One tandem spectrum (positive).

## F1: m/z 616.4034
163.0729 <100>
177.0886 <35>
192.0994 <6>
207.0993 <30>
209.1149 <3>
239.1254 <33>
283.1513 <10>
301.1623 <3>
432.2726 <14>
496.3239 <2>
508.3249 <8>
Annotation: Formula: undetermined. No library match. Eluted at 626 s.

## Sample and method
Source given for the study: environmental samples
Mass spectrometer: Q Exactive
Preparation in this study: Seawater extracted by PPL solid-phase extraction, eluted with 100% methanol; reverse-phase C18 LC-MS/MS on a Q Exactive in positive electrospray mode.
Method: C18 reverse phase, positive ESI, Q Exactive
Latitude and longitude as deposited: 34.85 N, 121.40 W
Dataset: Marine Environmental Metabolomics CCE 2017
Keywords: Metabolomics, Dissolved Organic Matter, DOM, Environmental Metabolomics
